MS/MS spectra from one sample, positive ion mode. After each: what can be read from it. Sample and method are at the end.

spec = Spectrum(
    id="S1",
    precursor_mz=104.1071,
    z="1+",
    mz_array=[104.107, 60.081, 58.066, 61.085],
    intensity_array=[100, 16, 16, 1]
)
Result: [M]+ of C5H14NO; probably Choline, C[N+](C)(C)CCO or a near isomer. Class: Organonitrogen compounds. Confidence 0.70. RT = 503 s.
Peak formulas, by exact mass: 58.066 C3H8N+; 60.081 C3H10N+; 104.107 C5H14NO+ (precursor)
Structure candidates for C5H14NO [M]+, most likely first: Choline, C[N+](C)(C)CCO (0.39); none of these (0.61)

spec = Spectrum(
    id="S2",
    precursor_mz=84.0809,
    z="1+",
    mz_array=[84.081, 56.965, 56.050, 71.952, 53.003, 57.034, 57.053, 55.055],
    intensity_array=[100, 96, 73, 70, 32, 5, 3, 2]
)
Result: Composition C5H10N+; not identified further. RT = 540 s

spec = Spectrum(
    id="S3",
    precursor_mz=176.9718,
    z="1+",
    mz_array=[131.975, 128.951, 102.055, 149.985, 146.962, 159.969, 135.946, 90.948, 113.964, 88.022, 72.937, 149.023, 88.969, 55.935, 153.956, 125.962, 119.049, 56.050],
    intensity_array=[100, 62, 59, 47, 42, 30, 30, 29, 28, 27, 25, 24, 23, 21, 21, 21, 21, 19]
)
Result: Reads as inorganic or metal-containing ion. Confidence 0.80. RT = 482 s

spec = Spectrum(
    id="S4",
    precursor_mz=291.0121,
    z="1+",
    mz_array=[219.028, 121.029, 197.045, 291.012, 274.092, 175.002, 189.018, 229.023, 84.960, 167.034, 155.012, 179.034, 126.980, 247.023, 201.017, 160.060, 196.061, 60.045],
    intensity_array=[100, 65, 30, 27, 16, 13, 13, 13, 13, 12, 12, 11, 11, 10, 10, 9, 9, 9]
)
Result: Losses from the precursor: CO2 to 247.023. Fragments with one fitting formula: 60.045 C2H6NO+. No confident formula. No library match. RT = 507 s

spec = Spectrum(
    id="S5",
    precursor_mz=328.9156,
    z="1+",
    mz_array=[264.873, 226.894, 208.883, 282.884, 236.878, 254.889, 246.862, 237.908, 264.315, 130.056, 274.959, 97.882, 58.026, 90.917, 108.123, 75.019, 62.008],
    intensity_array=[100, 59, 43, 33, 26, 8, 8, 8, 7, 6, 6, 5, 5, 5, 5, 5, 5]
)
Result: Reads as inorganic or metal-containing ion. Confidence 0.80. RT = 501 s

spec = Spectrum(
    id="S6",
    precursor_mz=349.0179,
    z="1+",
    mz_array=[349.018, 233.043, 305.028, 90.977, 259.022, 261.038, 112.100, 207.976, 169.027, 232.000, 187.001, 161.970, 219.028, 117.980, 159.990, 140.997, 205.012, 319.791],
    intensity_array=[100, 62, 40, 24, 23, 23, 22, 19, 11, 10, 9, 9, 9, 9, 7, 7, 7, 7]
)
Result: Losses from the precursor: CO2 to 305.028. No confident formula. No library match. RT = 505 s

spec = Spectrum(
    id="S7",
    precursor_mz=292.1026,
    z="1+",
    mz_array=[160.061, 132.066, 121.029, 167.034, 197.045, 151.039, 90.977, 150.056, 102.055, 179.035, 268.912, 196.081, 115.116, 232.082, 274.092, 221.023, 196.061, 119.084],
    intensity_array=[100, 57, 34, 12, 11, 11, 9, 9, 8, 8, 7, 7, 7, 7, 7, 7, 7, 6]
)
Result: Composition C11H18NO8+; not identified further. This scan alone may not settle the call. Confidence 0.94. RT = 484 s.
Peak formulas, by exact mass: 102.055 C4H8NO2+; 121.029 C7H5O2+; 132.066 C5H10NO3+; 150.056 C8H8NO2+; 151.039 C8H7O3+; 160.061 C6H10NO4+; 167.034 C8H7O4+; 179.035 C9H7O4+; 196.061 C9H10NO4+; 197.045 C9H9O5+; 232.082 C9H14NO6+; 274.092 C11H16NO7+

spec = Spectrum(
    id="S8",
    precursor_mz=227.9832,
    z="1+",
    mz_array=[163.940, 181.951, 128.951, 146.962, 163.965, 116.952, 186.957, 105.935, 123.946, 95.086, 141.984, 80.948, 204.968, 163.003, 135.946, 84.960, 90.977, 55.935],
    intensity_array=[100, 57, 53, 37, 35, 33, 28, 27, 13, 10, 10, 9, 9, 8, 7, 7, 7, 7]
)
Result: Reads as inorganic or metal-containing ion. Confidence 0.80. RT = 538 s

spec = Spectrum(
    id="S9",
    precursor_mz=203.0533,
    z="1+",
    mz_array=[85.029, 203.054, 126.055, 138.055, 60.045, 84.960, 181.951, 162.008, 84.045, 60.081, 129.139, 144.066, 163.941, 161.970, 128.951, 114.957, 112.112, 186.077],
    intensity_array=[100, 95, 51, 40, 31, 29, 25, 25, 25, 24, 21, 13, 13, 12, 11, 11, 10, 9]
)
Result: Fragments with one fitting formula: 138.055 C7H8NO2+, 126.055 C6H8NO2+, 85.029 C4H5O2+, 84.045 C4H6NO+, 60.045 C2H6NO+. No confident formula. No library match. RT = 506 s

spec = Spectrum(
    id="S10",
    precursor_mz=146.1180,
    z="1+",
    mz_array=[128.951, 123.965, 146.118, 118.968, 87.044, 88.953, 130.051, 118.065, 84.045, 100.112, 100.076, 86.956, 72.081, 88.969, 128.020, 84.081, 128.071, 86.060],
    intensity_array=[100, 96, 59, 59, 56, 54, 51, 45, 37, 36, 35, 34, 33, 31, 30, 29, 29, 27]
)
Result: Tentative composition C7H16NO2+. Much of the strong signal is not assigned to this ion. RT = 495 s

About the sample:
Organism or sample type: Mus musculus
MS platform: Q Exactive
Sample metadata: material: blood plasma; time: 10 weeks
Dataset: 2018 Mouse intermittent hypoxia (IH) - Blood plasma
